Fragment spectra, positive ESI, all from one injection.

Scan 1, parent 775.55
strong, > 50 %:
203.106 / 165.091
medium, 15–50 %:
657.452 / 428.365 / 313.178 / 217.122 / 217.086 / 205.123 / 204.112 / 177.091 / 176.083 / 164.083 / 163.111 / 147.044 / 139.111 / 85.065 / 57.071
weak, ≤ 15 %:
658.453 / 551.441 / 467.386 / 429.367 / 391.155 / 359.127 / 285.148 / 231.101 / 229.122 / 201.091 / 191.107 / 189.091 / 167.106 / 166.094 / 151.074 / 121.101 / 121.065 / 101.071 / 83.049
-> Small ions: 163.111 C11H15O+, 139.111 C9H15O+, 121.065 C8H9O+, 101.071 C4H9N2O+, 85.065 C5H9O+, 83.049 C5H7O+. No confident formula. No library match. RT 647 s.

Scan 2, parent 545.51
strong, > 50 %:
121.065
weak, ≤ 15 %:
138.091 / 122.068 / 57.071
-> Small ions: 138.091 C8H12NO+, 121.065 C8H9O+. No confident formula. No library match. RT 660 s.

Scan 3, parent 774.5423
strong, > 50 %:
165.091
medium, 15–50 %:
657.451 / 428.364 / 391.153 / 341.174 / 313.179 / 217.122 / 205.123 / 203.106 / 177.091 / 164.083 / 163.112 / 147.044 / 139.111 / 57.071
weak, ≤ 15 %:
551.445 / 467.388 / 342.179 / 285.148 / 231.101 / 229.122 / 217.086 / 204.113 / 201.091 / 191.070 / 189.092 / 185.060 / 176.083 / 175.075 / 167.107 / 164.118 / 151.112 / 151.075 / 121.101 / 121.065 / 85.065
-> Small ions: 164.118 C9H14N3+, 163.112 C11H15O+, 151.112 C10H15O+, 139.111 C9H15O+, 121.065 C8H9O+, 85.065 C5H9O+. No confident formula. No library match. RT 647 s.

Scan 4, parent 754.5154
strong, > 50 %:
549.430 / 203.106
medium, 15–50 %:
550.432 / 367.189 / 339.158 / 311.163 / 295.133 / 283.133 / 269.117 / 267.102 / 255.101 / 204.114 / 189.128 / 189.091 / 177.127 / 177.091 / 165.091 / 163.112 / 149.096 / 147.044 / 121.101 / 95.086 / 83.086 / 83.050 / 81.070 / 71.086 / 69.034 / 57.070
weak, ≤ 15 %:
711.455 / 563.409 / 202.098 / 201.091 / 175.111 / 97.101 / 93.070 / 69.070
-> Small ions: 163.112 C11H15O+, 149.096 C10H13O+, 97.101 C7H13+, 95.086 C7H11+, 93.070 C7H9+, 83.086 C6H11+, 83.050 C5H7O+, 81.070 C6H9+, 71.086 C5H11+, 69.070 C5H9+, 69.034 C4H5O+. No confident formula. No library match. RT 658 s.

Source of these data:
Organism or sample type: Euphorbiaceae
Mass spectrometer: Q-Exactive Plus
Preparation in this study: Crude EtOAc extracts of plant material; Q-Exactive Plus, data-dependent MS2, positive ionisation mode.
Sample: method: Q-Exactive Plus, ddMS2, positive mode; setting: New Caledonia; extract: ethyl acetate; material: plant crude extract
Dataset: New Caledonian Euphorbiaceae part1
Accession: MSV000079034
